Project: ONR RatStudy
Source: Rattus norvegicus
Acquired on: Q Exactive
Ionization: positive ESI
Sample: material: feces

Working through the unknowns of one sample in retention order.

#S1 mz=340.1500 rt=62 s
120.081 100 C8H10N+
166.086 76 C9H12NO2+
147.077 56 C5H11N2O3+
86.097 50 C5H12N+
84.081 44 C5H10N+
175.072 42 C6H11N2O4+
129.102 42 C6H13N2O+
60.045 42 C2H6NO+
84.044 37 C4H6NO+
72.081 36 C4H10N+
70.066 34 C4H8N+
102.055 29 C4H8NO2+
121.084 24
110.071 22 C5H8N3+
129.066 20 C5H9N2O2+
136.076 10 C8H10NO+
253.120 10 C12H17N2O4+ loss of C3H5NO2
74.060 10 C3H8NO+
177.103 7 C10H13N2O+
130.049 7 C5H8NO3+
56.050 6 C3H6N+
130.086 6 C6H12NO2+
116.071 6 C5H10NO2+
192.122 5 C8H18NO4+
115.087 5 C5H11N2O+
67.014 4
55.055 3
ID: Tentatively Ser-Ser-Phe, NC(CO)C(=O)NC(CO)C(=O)NC(Cc1ccccc1)C(=O)O or a related isomer (C15H21N3O6, [M+H]+). Class: Polypeptides. Confidence 0.61.
Possible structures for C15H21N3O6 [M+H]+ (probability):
  Ser-Ser-Phe, NC(CO)C(=O)NC(CO)C(=O)NC(Cc1ccccc1)C(=O)O: 0.61
  something else: 0.39

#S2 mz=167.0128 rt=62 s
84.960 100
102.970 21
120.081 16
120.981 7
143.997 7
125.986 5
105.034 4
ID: Probably not a sample metabolite as such: calcium adduct ion, CaC5H7N2O2+. Confidence 0.86.

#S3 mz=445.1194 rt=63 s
91.057 100 C4H11S+
244.129 91
70.065 72 C4H8N+
86.097 62 C5H12N+
359.029 59
72.081 40 C4H10N+
147.077 35 C5H11N2O3+
73.047 34
167.056 33
84.045 27 C4H6NO+
360.029 25
101.071 24 C4H9N2O+
173.128 24 C8H17N2O2+
84.081 20 C5H10N+
87.055 19 C3H7N2O+
129.066 18 C5H9N2O2+
200.140 18
130.050 11 C5H8NO3+
245.132 11
102.055 11 C4H8NO2+
149.045 11 C5H9O5+
155.081 9 C7H11N2O2+
133.061 9 C4H9N2O3+
143.118 9 C7H15N2O+
201.087 8 C8H13N2O4+
129.102 8 C6H13N2O+
215.138 8 C10H19N2O3+
186.087 7
243.132 7
225.043 7
342.999 6
284.694 6
226.084 6 C9H17KNO3+
173.092 6 C7H13N2O3+
187.108 6 C8H15N2O3+
315.130 6
ID: Tentatively alacepril, CC(=O)SCC(C)C(=O)N1CCCC1C(=O)NC(Cc1ccccc1)C(=O)O or a related isomer (C20H26N2O5S, [M+K]+). Confidence 0.68.
Possible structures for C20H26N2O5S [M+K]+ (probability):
  alacepril, CC(=O)SCC(C)C(=O)N1CCCC1C(=O)NC(Cc1ccccc1)C(=O)O: 0.34
  something else: 0.66

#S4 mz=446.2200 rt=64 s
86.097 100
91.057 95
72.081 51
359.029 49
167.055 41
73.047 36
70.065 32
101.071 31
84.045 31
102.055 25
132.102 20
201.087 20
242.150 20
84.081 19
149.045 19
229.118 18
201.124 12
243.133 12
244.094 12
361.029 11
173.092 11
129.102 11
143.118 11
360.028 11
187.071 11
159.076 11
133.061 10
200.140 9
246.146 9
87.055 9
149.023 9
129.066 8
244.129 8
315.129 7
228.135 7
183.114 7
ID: Small ions: 159.076 C6H11N2O3+, 102.055 C4H8NO2+, 101.071 C4H9N2O+, 87.055 C3H7N2O+, 86.097 C5H12N+, 84.081 C5H10N+, 84.045 C4H6NO+, 72.081 C4H10N+, 70.065 C4H8N+. Often a marker: 86.097 (leucine or isoleucine immonium), 84.081 (lysine or pipecolate immonium), 84.045 (glutamate or glutamine fragment); isomers are possible.

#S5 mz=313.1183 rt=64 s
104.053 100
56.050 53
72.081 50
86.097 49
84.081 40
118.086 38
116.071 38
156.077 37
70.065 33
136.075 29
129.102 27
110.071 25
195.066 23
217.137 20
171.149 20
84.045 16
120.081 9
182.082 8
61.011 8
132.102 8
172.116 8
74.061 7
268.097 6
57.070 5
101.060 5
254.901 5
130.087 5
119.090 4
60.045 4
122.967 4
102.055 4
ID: Small ions: 120.081 C8H10N+, 118.086 C5H12NO2+, 116.071 C5H10NO2+, 86.097 C5H12N+, 84.081 C5H10N+, 84.045 C4H6NO+, 74.061 C3H8NO+, 72.081 C4H10N+, 70.065 C4H8N+, 57.070 C4H9+, 56.050 C3H6N+. Often a marker: 86.097 (leucine or isoleucine immonium), 84.081 (lysine or pipecolate immonium), 84.045 (glutamate or glutamine fragment); isomers are possible.

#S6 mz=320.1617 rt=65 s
143.118 100 C7H15N2O+
72.081 96 C4H10N+
86.097 46 C5H12N+
171.113 45 C8H15N2O2+
150.059 36 C5H12NO2S+
84.081 19 C5H10N+
104.053 17 C4H10NS+
70.065 17 C4H8N+
129.102 13 C6H13N2O+
189.087 13 C7H13N2O4+
56.050 11 C3H6N+
74.060 11 C3H8NO+
221.095 10 C8H17N2O3S+ loss of C5H9NO
120.081 10 C8H10N+
217.138 10 C10H21N2OS+
133.032 8 C5H9O2S+
172.116 8
130.087 8 C6H12NO2+
173.129 7 C8H17N2O2+
144.121 7
110.071 7 C5H8N3+
136.076 7 C8H10NO+
116.071 7 C5H10NO2+
115.087 5 C5H11N2O+
84.045 5 C4H6NO+
132.102 4 C6H14NO2+
147.113 4 C6H15N2O2+
161.093 4 C6H13N2O3+
143.081 4 C6H11N2O2+
219.134 4
60.045 3
69.070 3
249.125 3
148.061 3
ID: Ion C13H26N3O4S+, likely [M+H]+ of C13H25N3O4S; structure open. Confidence 0.98.
Possible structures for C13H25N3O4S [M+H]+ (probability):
  Val-Ala-Met, CSCCC(NC(=O)C(C)NC(=O)C(N)C(C)C)C(=O)O: 0.28
  something else: 0.72

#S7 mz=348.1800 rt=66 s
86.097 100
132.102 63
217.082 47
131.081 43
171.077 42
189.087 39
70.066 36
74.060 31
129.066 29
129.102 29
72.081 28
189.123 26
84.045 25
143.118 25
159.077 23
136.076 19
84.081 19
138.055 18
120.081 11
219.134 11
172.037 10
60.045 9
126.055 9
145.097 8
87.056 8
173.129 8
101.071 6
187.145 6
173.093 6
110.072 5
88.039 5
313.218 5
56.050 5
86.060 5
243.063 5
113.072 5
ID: Small ions: 145.097 C6H13N2O2+, 131.081 C5H11N2O2+, 120.081 C8H10N+, 101.071 C4H9N2O+, 88.039 C3H6NO2+, 87.056 C3H7N2O+, 86.097 C5H12N+, 86.060 C4H8NO+, 84.081 C5H10N+, 84.045 C4H6NO+, 74.060 C3H8NO+, 72.081 C4H10N+, 70.066 C4H8N+, 60.045 C2H6NO+, 56.050 C3H6N+. Often a marker: 86.097 (leucine or isoleucine immonium), 84.081 (lysine or pipecolate immonium), 84.045 (glutamate or glutamine fragment); isomers are possible.

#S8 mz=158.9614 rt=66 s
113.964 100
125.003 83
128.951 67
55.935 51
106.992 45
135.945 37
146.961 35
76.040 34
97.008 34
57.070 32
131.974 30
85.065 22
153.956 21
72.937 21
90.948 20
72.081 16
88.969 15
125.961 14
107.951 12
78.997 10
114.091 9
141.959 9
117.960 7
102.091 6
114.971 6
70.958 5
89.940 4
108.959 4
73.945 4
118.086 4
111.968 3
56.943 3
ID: Reads as inorganic or metal-containing ion. Confidence 0.80.

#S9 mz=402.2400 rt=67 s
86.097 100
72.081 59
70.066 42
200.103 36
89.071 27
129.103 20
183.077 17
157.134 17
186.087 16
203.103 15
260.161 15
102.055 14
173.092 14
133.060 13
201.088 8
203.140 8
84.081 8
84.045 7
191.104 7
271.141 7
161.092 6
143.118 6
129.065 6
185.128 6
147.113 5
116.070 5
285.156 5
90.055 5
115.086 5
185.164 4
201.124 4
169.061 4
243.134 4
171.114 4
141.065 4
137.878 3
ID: Small ions: 129.103 C6H13N2O+, 129.065 C5H9N2O2+, 116.070 C5H10NO2+, 102.055 C4H8NO2+, 89.071 C3H9N2O+, 86.097 C5H12N+, 84.081 C5H10N+, 84.045 C4H6NO+, 72.081 C4H10N+, 70.066 C4H8N+. Often a marker: 86.097 (leucine or isoleucine immonium), 70.066 (proline immonium); isomers are possible. Candidate ion formulas, none certain: C22H32N3O4+ (score 0.09, explains 97%).

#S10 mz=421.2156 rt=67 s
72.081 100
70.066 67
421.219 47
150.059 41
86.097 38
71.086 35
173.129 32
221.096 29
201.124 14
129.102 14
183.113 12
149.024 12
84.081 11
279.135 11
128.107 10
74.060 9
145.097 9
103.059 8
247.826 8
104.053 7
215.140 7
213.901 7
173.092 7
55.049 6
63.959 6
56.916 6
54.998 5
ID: Small ions: 145.097 C6H13N2O2+, 86.097 C5H12N+, 84.081 C5H10N+, 74.060 C3H8NO+, 72.081 C4H10N+, 71.086 C5H11+, 70.066 C4H8N+. Often a marker: 86.097 (leucine or isoleucine immonium), 70.066 (proline immonium); isomers are possible. Candidate ion formulas, none certain: C22H33N2O4S+ (score 0.18, explains 94%).

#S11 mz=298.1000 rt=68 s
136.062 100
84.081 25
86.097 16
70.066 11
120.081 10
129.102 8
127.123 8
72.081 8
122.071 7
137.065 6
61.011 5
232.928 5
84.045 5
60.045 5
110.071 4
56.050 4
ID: Small ions: 120.081 C8H10N+, 86.097 C5H12N+, 84.081 C5H10N+, 72.081 C4H10N+, 70.066 C4H8N+. Often a marker: 86.097 (leucine or isoleucine immonium), 84.081 (lysine or pipecolate immonium); isomers are possible.

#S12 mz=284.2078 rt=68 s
84.081 100
120.081 93
239.149 90 C10H23O6+ loss of C2H7N
86.097 82
70.065 77
72.081 68
89.060 58 C4H9O2+
133.086 47 C6H13O3+
136.076 43
110.071 39
129.102 36
84.045 20
183.113 18
69.070 17 C5H9+
127.123 16
60.045 15
101.060 14 C5H9O2+
172.041 13
55.055 12 C4H7+
83.060 12
276.954 11
71.086 11 C5H11+
175.120 11
109.900 11
84.960 10
85.084 9
74.060 9
56.050 9
128.039 9
112.949 9
88.039 9
133.062 9
87.056 8
89.899 8
82.065 8
ID: Ion formula C12H30NO6+; adduct and structure open. Class: Organooxygen compounds. A better scan would help confirm this. Confidence 0.94.

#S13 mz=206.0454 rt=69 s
206.045 100 precursor
178.050 81 C9H8NO3+ loss of CO
195.000 17
188.071 14
146.061 9
176.990 7
56.965 7
163.940 7
179.053 7
149.024 5 C8H5O3+ loss of C2H3NO
84.081 5
120.081 5
73.065 4
129.055 3
181.951 2
ID: Ion C10H8NO4+, likely [M+H]+ of C10H7NO4; structure open. Confidence 0.72.
Possible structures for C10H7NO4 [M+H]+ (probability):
  xanthurenic acid, O=C(O)c1cc(O)c2cccc(O)c2n1: 0.26
  4,8-dioxo-1,5-dihydroquinoline-2-carboxylic acid, O=C(O)c1cc(=O)c2c([nH]1)C(=O)C=CC2: 0.05
  something else: 0.69

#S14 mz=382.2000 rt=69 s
173.129 100 C8H17N2O2+
120.081 29 C8H10N+
201.123 27 C9H17N2O3+
105.066 20 C3H9N2O2+
60.045 19 C2H6NO+
72.081 17 C4H10N+
216.098 15 C8H14N3O4+
129.102 13 C6H13N2O+
86.097 12 C5H12N+
101.071 12 C4H9N2O+
84.081 11 C5H10N+
70.066 9 C4H8N+
166.086 9 C9H12NO2+
74.060 9 C3H8NO+
84.045 9 C4H6NO+
136.076 8 C8H10NO+
174.132 5
182.080 4 C9H12NO3+
181.061 4
170.092 4
235.109 3
56.050 3
ID: Tentative composition C18H28N3O6+. A better scan would help confirm this. Confidence 0.52.

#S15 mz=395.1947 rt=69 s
186.124 100 C8H16N3O2+
72.081 89 C4H10N+
214.119 32 C9H16N3O3+
86.097 32 C5H12N+
120.081 24 C8H10N+
169.098 19 C8H13N2O2+
141.102 19 C7H13N2O+
70.066 19 C4H8N+
129.102 18 C6H13N2O+
127.087 10 C6H11N2O+
84.081 9 C5H10N+
88.039 9 C3H6NO2+
136.076 9 C8H10NO+
87.056 7 C3H7N2O+
182.081 6 C9H12NO3+
84.045 6 C4H6NO+
115.051 5 C4H7N2O2+
133.061 5 C4H9N2O3+
187.107 5 C8H15N2O3+
106.953 4
360.677 4
58.066 4
ID: Tentatively Asn-Val-Tyr, CC(C)C(NC(=O)C(N)CC(N)=O)C(=O)NC(Cc1ccc(O)cc1)C(=O)O or a related isomer (C18H26N4O6, [M+H]+). Confidence 0.53.
Possible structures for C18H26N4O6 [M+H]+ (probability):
  Asn-Val-Tyr, CC(C)C(NC(=O)C(N)CC(N)=O)C(=O)NC(Cc1ccc(O)cc1)C(=O)O: 0.53
  Val-Asn-Tyr, CC(C)C(N)C(=O)NC(CC(N)=O)C(=O)NC(Cc1ccc(O)cc1)C(=O)O: 0.04
  something else: 0.43

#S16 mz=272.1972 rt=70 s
100.076 100 C5H10NO+
212.176 57 C11H22N3O+ loss of C2H4O2
86.097 42 C5H12N+
171.149 38 C9H19N2O+
72.081 38 C4H10N+
230.187 29 C11H24N3O2+ loss of C2H2O
213.160 28 C11H21N2O2+ loss of C2H5NO
129.102 26 C6H13N2O+
272.197 24 precursor
84.081 21 C5H10N+
70.065 20 C4H8N+
114.091 15 C6H12NO+
179.000 9
143.118 8 C7H15N2O+
248.034 7
213.180 6
175.119 4
99.092 4
60.045 4
101.079 4
84.045 4
130.086 3
192.911 3
ID: [M+H]+ of C13H25N3O3; best candidate, uncertain: N-[4-[3-acetamidopropyl(acetyl)amino]butyl]acetamide, CC(=O)NCCCCN(CCCNC(C)=O)C(C)=O. Class: Carboxylic acids and derivatives. Confidence 0.54.
Possible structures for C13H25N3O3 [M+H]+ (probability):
  N-[4-[3-acetamidopropyl(acetyl)amino]butyl]acetamide, CC(=O)NCCCCN(CCCNC(C)=O)C(C)=O: 0.54
  something else: 0.46
